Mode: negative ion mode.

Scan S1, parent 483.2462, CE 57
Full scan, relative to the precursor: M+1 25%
58.0593: 28; 148.8147: 40; 197.1290: 38 C10H17N2O2-; 241.1189: 100 C11H17N2O4-
479.9935: 30
Result: Tentative composition C22H35N4O8-. Another ion of the same compound would help confirm this. Retention time: 1.5 min.

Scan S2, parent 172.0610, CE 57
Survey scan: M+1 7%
78.0972: 34; 88.0391: 87 C3H6NO2-; 99.9246: 100; 128.0710: 48 C6H10NO2-
172.0612: 36 C7H10NO4- precursor
Result: Ion C7H10NO4-, likely [M-H]- of C7H11NO4; structure open. Retention time: 1.5 min.
Candidates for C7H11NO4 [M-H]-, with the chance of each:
2-(2-oxobutanoylamino)propanoic acid, CCC(=O)C(=O)NC(C)C(=O)O 0.26
something else 0.74

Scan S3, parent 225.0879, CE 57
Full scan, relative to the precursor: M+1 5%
54.0668: 8; 58.0468: 10; 92.9943: 9; 97.1282: 10
165.0662: 12 C8H9N2O2-; 167.0453: 11 C7H7N2O3-; 181.0770: 13; 181.0975: 33 C9H13N2O2-
225.0881: 100 C10H13N2O4- precursor
Result: Composition C10H13N2O4-; not identified further. A better scan would help confirm this. Retention time: 1.5 min.

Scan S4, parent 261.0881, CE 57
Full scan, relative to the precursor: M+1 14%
68.9331: 22; 70.0285: 58 C3H4NO-; 74.9220: 21; 104.9441: 24
146.0606: 60 C9H8NO-; 200.1522: 23; 217.0969: 44 C12H13N2O2-; 244.1667: 29
261.0869: 100 C13H13N2O4- precursor
Result: Ion C13H13N2O4-, likely [M-H]- of C13H14N2O4; structure open. A better scan would help confirm this. Retention time: 1.5 min.
Candidates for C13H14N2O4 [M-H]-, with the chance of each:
O=C(O)CC1NC(=O)C(Cc2ccccc2)NC1=O 0.35
something else 0.65

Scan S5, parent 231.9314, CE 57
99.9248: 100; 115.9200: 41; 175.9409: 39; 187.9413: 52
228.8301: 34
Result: Reads as inorganic or metal-containing ion. Retention time: 1.5 min.

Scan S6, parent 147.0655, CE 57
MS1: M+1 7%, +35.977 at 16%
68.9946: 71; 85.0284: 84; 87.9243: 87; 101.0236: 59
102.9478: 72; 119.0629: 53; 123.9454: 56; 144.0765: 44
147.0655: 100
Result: Composition C6H11O4-; not identified further. A better scan would help confirm this. Some main peaks are unassigned, so the spectrum may be mixed. Retention time: 1.5 min.

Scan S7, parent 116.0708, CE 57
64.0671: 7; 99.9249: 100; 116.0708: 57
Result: Composition C5H10NO2-; not identified further. A better scan would help confirm this. The spectrum may be mixed. Retention time: 1.5 min.

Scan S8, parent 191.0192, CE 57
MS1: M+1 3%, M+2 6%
61.8916: 4; 65.0577: 5; 80.9643: 31; 85.0286: 24 C4H5O2-
87.0080: 53 C3H3O3-; 87.9243: 20; 92.9946: 5; 102.9479: 73
103.1033: 4; 107.0101: 5; 111.0080: 100 C5H3O3-; 123.9459: 6
129.0187: 7 C5H5O4-; 133.0496: 5; 146.9378: 27; 191.0190: 18 C6H7O7- precursor
Result: Likely Citric acid, O=C(O)CC(O)(CC(=O)O)C(=O)O (C6H8O7, [M-H]-). Retention time: 1.5 min.
Candidates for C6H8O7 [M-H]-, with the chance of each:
Citric acid, O=C(O)CC(O)(CC(=O)O)C(=O)O 0.86
something else 0.14

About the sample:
Acquired on: Thermo Q Exactive HF hybrid Orbitrap
Sample: dose: 20 µM; material: bacterial growth medium; run type: medium control; medium: Brain Heart Infusion; factor: Anastrozole; chromatography: HILIC; ACQUITY UPLC BEH Amide (150 x 2.1mm,1.7um)
Title: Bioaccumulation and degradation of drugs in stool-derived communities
